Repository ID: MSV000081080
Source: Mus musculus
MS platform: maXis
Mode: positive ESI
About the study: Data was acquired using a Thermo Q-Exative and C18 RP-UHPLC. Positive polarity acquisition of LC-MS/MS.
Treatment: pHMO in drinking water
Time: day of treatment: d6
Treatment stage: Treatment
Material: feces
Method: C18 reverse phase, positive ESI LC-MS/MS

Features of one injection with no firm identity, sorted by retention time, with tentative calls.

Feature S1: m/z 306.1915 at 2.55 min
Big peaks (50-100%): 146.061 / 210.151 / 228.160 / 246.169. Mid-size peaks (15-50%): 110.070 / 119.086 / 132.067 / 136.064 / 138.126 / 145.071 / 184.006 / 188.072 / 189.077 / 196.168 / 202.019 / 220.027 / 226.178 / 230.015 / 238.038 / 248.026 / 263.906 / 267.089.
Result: Losses from the precursor: C2H4O2 to 246.169. Formula candidates: C14H28NO6+ 0.29. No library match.

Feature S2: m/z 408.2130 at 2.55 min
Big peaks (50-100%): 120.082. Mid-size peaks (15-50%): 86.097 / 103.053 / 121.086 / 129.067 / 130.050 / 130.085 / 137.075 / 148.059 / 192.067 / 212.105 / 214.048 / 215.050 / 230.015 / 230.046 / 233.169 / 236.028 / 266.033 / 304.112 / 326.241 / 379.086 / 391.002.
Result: Likely formula C20H29N3O6 ([M+H]+, ion C20H30N3O6+). This scan alone may not settle the call. (p = 0.91).
Candidates for C20H29N3O6 [M+H]+, with the chance of each: Leu-Phe-Glu, CC(C)CC(N)C(=O)NC(Cc1ccccc1)C(=O)NC(CCC(=O)O)C(=O)O 0.07 | Phe-Leu-Glu, CC(C)CC(NC(=O)C(N)Cc1ccccc1)C(=O)NC(CCC(=O)O)C(=O)O 0.06 | none of these 0.87
Peak assignments: 86.097: C5H12N+ | 120.082: C8H10N+ | 129.067: C5H9N2O2+ | 130.050: C5H8NO3+ | 192.067: C10H10NO3+

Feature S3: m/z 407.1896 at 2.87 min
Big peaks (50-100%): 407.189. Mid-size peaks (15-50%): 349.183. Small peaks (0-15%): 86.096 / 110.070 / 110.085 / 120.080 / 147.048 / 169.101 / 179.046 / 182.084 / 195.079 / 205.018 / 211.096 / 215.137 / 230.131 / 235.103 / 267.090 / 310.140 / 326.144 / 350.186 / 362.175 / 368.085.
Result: Low-mass fragments fit 86.096 C5H12N+. Formula: undetermined. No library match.

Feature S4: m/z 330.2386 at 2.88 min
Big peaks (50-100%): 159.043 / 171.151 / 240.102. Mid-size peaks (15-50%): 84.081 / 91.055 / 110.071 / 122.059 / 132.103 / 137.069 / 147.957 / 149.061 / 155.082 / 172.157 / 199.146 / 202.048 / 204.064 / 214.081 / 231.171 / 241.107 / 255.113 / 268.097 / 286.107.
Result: The ion is C16H32N3O4+. This scan alone may not settle the call. Much of the strong signal is not assigned to this ion.

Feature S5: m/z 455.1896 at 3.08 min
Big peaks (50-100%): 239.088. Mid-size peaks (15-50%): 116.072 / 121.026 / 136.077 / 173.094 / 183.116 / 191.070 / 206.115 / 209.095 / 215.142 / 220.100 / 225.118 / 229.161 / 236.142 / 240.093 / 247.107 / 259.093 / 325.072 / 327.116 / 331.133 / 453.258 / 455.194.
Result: Low-mass fragments fit 136.077 C8H10NO+, 116.072 C5H10NO2+. Formula: undetermined. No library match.

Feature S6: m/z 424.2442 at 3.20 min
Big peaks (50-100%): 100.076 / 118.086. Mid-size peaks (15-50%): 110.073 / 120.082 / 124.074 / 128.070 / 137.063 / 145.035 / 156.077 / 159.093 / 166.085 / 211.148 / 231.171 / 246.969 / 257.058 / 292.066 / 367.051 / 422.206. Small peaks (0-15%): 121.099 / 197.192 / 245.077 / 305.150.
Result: Low-mass fragments fit 120.082 C8H10N+, 118.086 C5H12NO2+. Formula: undetermined. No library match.

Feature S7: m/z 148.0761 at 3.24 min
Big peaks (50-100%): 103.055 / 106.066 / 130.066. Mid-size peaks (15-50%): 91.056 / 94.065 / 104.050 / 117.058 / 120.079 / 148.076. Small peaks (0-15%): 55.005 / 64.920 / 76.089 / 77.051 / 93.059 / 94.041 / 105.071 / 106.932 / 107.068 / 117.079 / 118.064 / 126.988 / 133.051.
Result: [M+H]+ of C9H9NO, probably O=C1CCc2ccccc2N1. (p = 0.71).
Candidates for C9H9NO [M+H]+, with the chance of each: O=C1CCc2ccccc2N1 0.71 | 1,4-dihydroquinolin-3-ol, OC1=CNc2ccccc2C1 0.05 | none of these 0.24
Peak assignments: 94.065: C6H8N+ (C3H2O lost) | 103.055: C8H7+ (CH3NO lost) | 104.050: C7H6N+ (C2H4O lost) | 105.071: C8H9+ (HNCO lost) | 106.066: C7H8N+ (C2H2O lost) | 130.066: C9H8N+ (H2O lost) | 148.076: C9H10NO+ precursor

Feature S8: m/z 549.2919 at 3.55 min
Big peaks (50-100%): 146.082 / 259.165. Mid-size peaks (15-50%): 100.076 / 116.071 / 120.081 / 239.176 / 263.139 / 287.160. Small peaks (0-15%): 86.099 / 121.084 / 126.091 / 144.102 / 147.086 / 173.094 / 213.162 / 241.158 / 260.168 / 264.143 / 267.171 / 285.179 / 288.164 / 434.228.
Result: Best ion formula, uncertain: C27H41N4O8+. (p = 0.63).
Peak assignments: 100.076: C5H10NO+ | 116.071: C5H10NO2+ | 120.081: C8H10N+ | 126.091: C7H12NO+ | 146.082: C6H12NO3+ | 213.162: C11H21N2O2+ | 239.176: C13H23N2O2+ | 241.158: C17H21O+ | 259.165: C12H23N2O4+ | 263.139: C14H19N2O3+ | 267.171: C14H23N2O3+ | 287.160: C13H23N2O5+

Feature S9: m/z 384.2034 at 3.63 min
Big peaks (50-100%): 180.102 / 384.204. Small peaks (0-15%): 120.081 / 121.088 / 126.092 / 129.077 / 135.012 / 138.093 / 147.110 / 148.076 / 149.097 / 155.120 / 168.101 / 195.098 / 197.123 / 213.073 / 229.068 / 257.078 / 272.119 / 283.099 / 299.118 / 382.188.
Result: Low-mass fragments fit 149.097 C10H13O+, 126.092 C7H12NO+, 120.081 C8H10N+. Formula: undetermined. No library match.

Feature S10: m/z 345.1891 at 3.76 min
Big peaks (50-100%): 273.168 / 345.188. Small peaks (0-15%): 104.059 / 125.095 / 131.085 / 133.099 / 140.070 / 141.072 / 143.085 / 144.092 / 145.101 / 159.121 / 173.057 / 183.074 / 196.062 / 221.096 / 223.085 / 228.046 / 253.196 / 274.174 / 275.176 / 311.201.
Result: Likely formula C15H30O7 ([M+Na]+, ion C15H30NaO7+). This scan alone may not settle the call. (p = 0.90).
Candidates for C15H30O7 [M+Na]+, with the chance of each: CC(O)COC(C)COC(C)COC(C)COCCC(=O)O 0.18 | CC(O)COC(C)COC(C)COC(C)COC(C)C(=O)O (in silico) 0.10 | CCCCOCCOCCOCCOCCOCCC(=O)O 0.06 | none of these 0.66
Peak assignments: 131.085: C10H11+ | 273.168: C12H26NaO5+ (C3H4O2 lost) | 345.188: C15H30NaO7+ precursor

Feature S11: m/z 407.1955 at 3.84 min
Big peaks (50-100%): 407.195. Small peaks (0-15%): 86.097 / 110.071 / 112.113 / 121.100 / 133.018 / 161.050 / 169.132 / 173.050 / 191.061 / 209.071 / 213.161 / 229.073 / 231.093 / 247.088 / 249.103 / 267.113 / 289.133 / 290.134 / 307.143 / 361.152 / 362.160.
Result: Best ion formula, uncertain: C22H28N2NaO4+. This scan alone may not settle the call. (p = 0.75).
Peak assignments: 86.097: C5H12N+ | 112.113: C7H14N+ | 169.132: C7H18N2NaO+ | 191.061: C13H7N2+ | 209.071: C13H9N2O+ | 229.073: C14H10N2Na+ | 249.103: C16H13N2O+ | 361.152: C20H22N2NaO3+ (C2H6O lost) | 407.195: C22H28N2NaO4+ precursor

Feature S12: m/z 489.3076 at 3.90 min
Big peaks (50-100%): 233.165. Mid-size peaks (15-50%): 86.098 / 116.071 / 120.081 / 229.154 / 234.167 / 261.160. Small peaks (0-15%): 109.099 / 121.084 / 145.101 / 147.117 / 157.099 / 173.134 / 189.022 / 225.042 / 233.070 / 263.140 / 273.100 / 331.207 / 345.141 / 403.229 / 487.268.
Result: Likely formula C26H40N4O5 ([M+H]+, ion C26H41N4O5+). Class: Polypeptides. (p = 0.89).
Peak assignments: 86.098: C5H12N+ | 116.071: C5H10NO2+ | 120.081: C8H10N+ | 145.101: C11H13+ | 147.117: C11H15+ | 173.134: C13H17+ | 229.154: C11H21N2O3+ | 233.070: C15H9N2O+ | 233.165: C14H21N2O+ | 261.160: C15H21N2O2+ | 263.140: C14H19N2O3+ | 273.100: C13H13N4O3+ | 331.207: C24H27O+

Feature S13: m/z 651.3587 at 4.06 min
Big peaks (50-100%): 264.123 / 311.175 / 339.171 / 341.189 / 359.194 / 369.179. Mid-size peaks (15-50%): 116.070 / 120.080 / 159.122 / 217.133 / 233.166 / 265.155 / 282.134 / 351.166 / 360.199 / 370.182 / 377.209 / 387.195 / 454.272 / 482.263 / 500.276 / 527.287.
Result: Likely formula C32H50N4O10 ([M+H]+, ion C32H51N4O10+). Class: Carboxylic acids and derivatives. (p = 0.87).
Candidates for C32H50N4O10 [M+H]+, with the chance of each: CC(C)CC(NC(=O)C(Cc1ccccc1)NCC(=O)C(O)C(O)C(O)CO)C(=O)NC(CC(C)C)C(=O)N1CCCC1C(=O)O (in silico) 0.18 | none of these 0.82
Peak assignments: 120.080: C8H10N+ | 217.133: C13H17N2O+ | 233.166: C14H21N2O+ | 264.123: C14H18NO4+ | 265.155: C14H21N2O3+ | 282.134: C14H20NO5+ | 311.175: C19H23N2O2+ | 339.171: C20H23N2O3+ | 377.209: C20H29N2O5+ | 500.276: C27H38N3O6+ | 527.287: C27H43O10+

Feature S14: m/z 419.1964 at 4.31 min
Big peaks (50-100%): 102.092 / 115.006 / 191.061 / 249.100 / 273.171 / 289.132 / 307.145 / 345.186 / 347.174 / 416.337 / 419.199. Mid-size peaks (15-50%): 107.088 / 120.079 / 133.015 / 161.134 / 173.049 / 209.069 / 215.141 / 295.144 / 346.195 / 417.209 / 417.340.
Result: Low-mass fragments fit 161.134 C12H17+. Formula candidates: C25H27N2O4+ 0.19. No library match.

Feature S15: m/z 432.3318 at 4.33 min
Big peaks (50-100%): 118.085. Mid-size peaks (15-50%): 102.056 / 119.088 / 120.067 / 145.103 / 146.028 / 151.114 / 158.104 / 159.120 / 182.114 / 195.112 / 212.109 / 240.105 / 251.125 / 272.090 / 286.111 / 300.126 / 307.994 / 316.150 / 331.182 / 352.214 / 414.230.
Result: Low-mass fragments fit 145.103 C11H13+, 118.085 C5H12NO2+, 102.056 C4H8NO2+. Formula: undetermined. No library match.

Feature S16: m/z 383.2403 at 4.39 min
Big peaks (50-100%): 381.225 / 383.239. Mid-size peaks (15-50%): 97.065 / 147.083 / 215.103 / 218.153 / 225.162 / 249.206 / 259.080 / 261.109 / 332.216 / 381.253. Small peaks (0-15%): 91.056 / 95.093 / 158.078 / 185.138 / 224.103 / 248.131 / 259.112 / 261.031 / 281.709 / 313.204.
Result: Formula: undetermined. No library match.

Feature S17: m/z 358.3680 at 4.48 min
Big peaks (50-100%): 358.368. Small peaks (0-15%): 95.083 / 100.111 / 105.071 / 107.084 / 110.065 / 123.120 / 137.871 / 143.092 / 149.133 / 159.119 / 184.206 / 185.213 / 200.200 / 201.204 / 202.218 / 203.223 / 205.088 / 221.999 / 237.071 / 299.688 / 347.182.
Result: Best ion formula, uncertain: C22H48NO2+. (p = 0.78).
Peak assignments: 107.084: C8H11+ | 149.133: C11H17+ | 184.206: C12H26N+ | 202.218: C12H28NO+ | 358.368: C22H48NO2+ precursor

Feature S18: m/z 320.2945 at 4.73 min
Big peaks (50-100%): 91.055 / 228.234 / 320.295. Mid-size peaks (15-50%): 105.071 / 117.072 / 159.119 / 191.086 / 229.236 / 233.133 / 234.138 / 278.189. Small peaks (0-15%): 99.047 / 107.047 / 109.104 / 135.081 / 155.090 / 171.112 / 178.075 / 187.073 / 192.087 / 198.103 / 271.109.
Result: Best ion formula, uncertain: C21H38NO+.

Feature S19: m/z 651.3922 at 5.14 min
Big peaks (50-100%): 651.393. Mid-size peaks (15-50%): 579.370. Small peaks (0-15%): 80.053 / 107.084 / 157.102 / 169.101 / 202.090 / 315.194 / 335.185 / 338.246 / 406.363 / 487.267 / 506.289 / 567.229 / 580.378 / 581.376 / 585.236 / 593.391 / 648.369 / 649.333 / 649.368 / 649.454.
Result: Low-mass fragments fit 157.102 C12H13+. Formula: undetermined. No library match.

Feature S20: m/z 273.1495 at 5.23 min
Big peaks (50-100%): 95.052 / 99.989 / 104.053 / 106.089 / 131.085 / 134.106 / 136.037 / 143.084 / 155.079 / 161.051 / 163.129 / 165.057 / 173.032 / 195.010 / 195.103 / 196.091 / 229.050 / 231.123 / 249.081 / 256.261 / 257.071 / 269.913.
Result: Best ion formula, uncertain: C17H21O3+. This scan alone may not settle the call. Much of the strong signal is not assigned to this ion.

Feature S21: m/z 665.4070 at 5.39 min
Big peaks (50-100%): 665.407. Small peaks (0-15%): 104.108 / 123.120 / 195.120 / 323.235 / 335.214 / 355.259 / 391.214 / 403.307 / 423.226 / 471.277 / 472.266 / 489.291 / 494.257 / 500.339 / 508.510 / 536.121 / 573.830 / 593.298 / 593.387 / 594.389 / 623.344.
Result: Low-mass fragments fit 104.108 C5H14NO+. Formula: undetermined. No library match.

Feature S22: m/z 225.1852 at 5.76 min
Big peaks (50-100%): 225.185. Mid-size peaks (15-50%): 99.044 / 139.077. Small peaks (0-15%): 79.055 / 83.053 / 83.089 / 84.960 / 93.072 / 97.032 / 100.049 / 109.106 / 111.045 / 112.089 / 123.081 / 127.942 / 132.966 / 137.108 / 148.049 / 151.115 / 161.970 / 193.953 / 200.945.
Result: Best ion formula, uncertain: C14H25O2+.
